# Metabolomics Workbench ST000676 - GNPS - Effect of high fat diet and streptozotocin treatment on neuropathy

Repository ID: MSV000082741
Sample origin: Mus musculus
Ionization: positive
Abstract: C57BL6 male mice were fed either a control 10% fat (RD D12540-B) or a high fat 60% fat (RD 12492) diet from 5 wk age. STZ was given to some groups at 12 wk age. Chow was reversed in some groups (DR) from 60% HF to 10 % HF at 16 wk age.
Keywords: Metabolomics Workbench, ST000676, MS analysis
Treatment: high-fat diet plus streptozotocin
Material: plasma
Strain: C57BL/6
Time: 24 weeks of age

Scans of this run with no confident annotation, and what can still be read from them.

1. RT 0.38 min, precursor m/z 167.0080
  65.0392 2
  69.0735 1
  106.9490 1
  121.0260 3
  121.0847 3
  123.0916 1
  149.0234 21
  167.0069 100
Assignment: Unknown.

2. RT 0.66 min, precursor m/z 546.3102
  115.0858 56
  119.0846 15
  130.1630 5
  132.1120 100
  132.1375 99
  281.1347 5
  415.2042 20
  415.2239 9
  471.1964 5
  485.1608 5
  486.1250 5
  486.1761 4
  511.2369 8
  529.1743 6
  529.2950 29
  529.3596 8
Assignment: Low-mass fragments fit 132.1375 C7H18NO+, 132.1120 C5H14N3O+, 115.0858 C5H11N2O+.

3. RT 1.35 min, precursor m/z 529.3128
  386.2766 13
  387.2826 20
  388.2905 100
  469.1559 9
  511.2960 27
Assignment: Ion formula probably C27H47NO7P+. What was isolated is the M+1 isotope of that ion.

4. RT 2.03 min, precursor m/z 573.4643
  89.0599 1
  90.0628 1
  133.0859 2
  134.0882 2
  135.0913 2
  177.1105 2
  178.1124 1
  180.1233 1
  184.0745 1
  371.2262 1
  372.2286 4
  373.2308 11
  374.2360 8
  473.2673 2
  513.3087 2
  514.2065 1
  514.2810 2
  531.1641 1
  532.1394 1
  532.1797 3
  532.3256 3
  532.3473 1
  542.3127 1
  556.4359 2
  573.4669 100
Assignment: Precursor loses NH3 to 556.4359. Low-mass fragments fit 135.0913 C8H11N2+, 89.0599 C4H9O2+.

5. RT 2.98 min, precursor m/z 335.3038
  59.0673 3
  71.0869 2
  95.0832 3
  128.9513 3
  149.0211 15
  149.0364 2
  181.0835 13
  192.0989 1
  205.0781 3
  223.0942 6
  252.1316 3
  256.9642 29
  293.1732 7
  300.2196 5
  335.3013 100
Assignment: Ion formula probably C19H40N2NaO+. Another ion of the same compound would help confirm this.

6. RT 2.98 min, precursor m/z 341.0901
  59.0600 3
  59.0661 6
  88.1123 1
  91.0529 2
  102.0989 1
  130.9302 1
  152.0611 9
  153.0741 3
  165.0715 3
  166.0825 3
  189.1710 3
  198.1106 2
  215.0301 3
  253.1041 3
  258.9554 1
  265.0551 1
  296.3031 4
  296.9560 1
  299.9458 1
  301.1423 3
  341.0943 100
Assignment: Low-mass fragments fit 88.1123 C5H14N+, 59.0600 C2H7N2+.

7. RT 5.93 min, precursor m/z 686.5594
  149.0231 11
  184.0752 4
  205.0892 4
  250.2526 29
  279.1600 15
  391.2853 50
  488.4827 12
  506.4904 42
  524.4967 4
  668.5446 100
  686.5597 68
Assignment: A weak lead: HexCer 33:1;O2, C39H75NO8, [M+H]+.
Annotated peaks: 149.0231: C8H5O3+; 184.0752: C12H10NO+; 250.2526: C17H32N+; 279.1600: C16H23O4+; 488.4827: C33H62NO+; 506.4904: C33H64NO2+; 668.5446: C39H74NO7+ (H2O lost); 686.5597: C39H76NO8+ precursor

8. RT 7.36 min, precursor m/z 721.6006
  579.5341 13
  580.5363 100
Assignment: Ion formula probably C44H81O7+. Another ion of the same compound would help confirm this. Much of the strong signal is not assigned to this ion.

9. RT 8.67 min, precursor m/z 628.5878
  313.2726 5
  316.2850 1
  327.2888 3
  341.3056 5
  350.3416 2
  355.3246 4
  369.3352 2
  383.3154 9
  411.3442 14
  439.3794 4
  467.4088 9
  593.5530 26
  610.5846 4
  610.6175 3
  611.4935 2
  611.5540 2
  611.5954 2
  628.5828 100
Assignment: Tentative formulas, best first: C38H78NO5+ (34% of fragment height). Precursor loses H2O + NH3 to 593.5530.

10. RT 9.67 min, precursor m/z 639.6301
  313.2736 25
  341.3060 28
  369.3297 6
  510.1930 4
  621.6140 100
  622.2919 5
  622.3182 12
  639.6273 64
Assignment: Tentative formulas, best first: C41H83O4+ (43% of fragment height). The first would be C41H82O4 as [M+H]+. Assuming C41H83O4+: main product ions: 621.6140 C41H81O3+, 341.3060 C21H41O3+, 313.2736 C19H37O3+.

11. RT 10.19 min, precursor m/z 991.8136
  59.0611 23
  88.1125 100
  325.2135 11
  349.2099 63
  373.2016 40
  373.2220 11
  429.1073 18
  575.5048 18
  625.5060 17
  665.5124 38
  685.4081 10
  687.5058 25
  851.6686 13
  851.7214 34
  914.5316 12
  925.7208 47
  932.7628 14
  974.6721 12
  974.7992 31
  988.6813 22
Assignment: Low-mass fragments fit 88.1125 C5H14N+, 59.0611 C2H7N2+.

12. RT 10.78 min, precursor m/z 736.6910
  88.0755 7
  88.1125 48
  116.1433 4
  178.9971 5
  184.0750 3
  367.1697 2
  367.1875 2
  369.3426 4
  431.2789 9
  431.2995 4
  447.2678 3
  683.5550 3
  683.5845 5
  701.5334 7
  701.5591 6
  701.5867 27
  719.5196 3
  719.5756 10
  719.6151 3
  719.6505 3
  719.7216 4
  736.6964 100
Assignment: Ion formula probably C50H90NO2+. This scan alone may not settle the call.

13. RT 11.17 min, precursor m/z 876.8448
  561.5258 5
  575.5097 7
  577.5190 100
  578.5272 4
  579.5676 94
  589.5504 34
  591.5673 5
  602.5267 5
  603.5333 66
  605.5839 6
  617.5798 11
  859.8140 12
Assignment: Ion C56H110NO5+, likely [M+NH4]+ of C56H106O5; structure open.
Annotated peaks: 561.5258: C37H69O3+; 577.5190: C37H69O4+; 579.5676: C38H75O3+; 591.5673: C39H75O3+; 605.5839: C40H77O3+; 859.8140: C56H107O5+ (NH3 lost)

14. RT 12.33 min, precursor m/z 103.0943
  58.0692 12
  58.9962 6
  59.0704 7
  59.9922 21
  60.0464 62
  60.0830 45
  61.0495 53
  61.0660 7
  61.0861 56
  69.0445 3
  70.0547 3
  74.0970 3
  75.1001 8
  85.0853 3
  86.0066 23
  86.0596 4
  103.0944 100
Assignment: Ion formula probably C5H12NO+. What was isolated is the M+1 isotope of that ion.
